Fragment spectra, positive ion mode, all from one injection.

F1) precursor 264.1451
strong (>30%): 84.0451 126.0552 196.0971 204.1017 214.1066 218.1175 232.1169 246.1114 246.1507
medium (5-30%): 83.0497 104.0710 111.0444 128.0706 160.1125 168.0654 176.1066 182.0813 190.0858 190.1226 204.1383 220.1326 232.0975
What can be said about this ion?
Small ions: 104.0710 C4H10NO2+, 84.0451 C4H6NO+, 83.0497 C5H7O+. No formula scored well. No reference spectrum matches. Eluted at 38 s.

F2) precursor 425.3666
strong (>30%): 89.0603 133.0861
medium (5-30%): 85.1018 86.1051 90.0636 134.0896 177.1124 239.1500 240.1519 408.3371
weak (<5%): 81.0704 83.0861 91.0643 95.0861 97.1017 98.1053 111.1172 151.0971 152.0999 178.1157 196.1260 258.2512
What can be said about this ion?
[M+NH4]+ of C22H46O6; probably Laureth-5, CCCCCCCCCCCCOCCOCCOCCOCCOCCO or a near isomer. Class: Organooxygen compounds. The selected precursor is its M+1 isotope peak. (p = 0.73). Eluted at 693 s.

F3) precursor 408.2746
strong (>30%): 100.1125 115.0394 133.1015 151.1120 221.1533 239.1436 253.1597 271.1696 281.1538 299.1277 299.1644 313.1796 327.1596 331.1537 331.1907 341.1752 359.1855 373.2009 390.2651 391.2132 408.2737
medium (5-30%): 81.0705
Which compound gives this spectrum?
Tentative composition C23H38NO5+. Eluted at 597 s.

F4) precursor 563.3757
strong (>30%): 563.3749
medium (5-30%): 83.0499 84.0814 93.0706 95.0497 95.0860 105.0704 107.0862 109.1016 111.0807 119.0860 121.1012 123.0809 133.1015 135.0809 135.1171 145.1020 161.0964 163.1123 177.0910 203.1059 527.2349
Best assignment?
Tentative composition C32H52NO7+. The selected precursor is its M+1 isotope peak. (p = 0.58). Eluted at 601 s.

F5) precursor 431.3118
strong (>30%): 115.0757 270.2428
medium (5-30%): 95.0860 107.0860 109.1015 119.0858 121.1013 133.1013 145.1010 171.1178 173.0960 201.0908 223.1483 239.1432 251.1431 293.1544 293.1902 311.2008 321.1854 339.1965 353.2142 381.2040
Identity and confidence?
Small ions: 171.1178 C13H15+, 133.1013 C10H13+, 121.1013 C9H13+, 119.0858 C9H11+, 115.0757 C6H11O2+, 109.1015 C8H13+, 107.0860 C8H11+, 95.0860 C7H11+. Candidate ion formulas, none certain: C22H43N2O6+ (score 0.20, explains 52%). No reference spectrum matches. Eluted at 615 s.

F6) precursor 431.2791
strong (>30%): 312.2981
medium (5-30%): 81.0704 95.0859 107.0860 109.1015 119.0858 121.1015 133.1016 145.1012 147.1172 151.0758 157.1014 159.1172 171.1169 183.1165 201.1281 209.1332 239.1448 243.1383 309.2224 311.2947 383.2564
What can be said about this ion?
Tentative composition C26H39O5+. Some main peaks are unassigned, so the spectrum may be mixed. Eluted at 662 s.

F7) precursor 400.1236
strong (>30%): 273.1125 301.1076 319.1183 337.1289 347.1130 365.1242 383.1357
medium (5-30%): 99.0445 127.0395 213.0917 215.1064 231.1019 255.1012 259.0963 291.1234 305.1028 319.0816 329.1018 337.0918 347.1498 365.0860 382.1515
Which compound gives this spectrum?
Tentative composition C17H22NO10+. Eluted at 192 s.

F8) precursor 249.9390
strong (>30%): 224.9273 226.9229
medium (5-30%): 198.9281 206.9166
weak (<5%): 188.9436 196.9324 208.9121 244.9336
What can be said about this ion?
Likely inorganic or metal-containing ion. (p = 0.80). Eluted at 33 s.

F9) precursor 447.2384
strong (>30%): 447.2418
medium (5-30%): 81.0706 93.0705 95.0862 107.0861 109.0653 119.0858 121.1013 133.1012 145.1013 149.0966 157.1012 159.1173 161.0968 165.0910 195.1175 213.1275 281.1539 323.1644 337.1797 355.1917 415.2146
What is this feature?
Ion C25H35O7+, likely [M+H]+ of C25H34O7; structure open. (p = 0.82). Eluted at 609 s.
Annotated peaks: 447.2418 C25H35O7+ precursor; 415.2146 C24H31O6+ (loss of CH4O); 355.1917 C22H27O4+ (loss of C3H8O3); 281.1539 C19H21O2+; 213.1275 C15H17O+; 195.1175 C15H15+; 165.0910 C10H13O2+; 161.0968 C11H13O+; 159.1173 C12H15+; 157.1012 C12H13+; 149.0966 C10H13O+; 145.1013 C11H13+; 133.1012 C10H13+; 121.1013 C9H13+; 119.0858 C9H11+; 109.0653 C7H9O+; 107.0861 C8H11+; 95.0862 C7H11+; 93.0705 C7H9+; 81.0706 C6H9+

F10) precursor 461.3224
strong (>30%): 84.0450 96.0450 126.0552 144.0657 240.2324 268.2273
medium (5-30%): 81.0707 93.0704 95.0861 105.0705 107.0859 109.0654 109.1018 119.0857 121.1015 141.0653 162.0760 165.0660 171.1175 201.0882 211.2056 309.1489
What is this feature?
Candidate ion formulas, none certain: C23H45N2O7+ (score 0.63, explains 92%). Under C23H45N2O7+: peaks explained: 268.2273 C16H30NO2+, 240.2324 C15H30NO+, 211.2056 C14H27O+, 201.0882 C8H13N2O4+, 171.1175 C13H15+, 165.0660 C8H9N2O2+, 162.0760 C6H12NO4+, 144.0657 C6H10NO3+, 126.0552 C6H8NO2+, 121.1015 C9H13+, 119.0857 C9H11+, 109.1018 C8H13+, 109.0654 C7H9O+, 107.0859 C8H11+, 105.0705 C8H9+, 96.0450 C5H6NO+, 95.0861 C7H11+, 93.0704 C7H9+, 84.0450 C4H6NO+, 81.0707 C6H9+. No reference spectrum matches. Eluted at 591 s.

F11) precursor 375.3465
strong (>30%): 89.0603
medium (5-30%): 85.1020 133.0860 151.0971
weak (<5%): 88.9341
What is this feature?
[M+H]+ of C22H46O4; probably 2-[2-(2-hexadecoxyethoxy)ethoxy]ethanol, CCCCCCCCCCCCCCCCOCCOCCOCCO or a near isomer. (p = 0.71). Eluted at 711 s.
Candidates for C22H46O4 [M+H]+, with the chance of each: 2-[2-(2-hexadecoxyethoxy)ethoxy]ethanol, CCCCCCCCCCCCCCCCOCCOCCOCCO: 0.71; other: 0.29
Annotated peaks: 151.0971 C6H15O4+; 85.1020 C6H13+

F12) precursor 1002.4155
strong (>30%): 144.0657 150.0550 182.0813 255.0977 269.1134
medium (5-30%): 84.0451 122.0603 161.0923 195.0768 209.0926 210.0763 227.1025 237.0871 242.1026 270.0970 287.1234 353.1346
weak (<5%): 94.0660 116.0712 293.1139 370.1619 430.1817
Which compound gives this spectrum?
Small ions: 161.0923 C6H13N2O3+, 144.0657 C6H10NO3+, 122.0603 C7H8NO+, 84.0451 C4H6NO+. No formula scored well. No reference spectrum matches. Eluted at 311 s.

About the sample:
Source given for the study: environmental samples
MS platform: Q Exactive
Preparation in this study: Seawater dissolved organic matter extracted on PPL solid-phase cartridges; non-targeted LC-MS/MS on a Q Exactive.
Extract: PPL solid-phase extraction
Setting: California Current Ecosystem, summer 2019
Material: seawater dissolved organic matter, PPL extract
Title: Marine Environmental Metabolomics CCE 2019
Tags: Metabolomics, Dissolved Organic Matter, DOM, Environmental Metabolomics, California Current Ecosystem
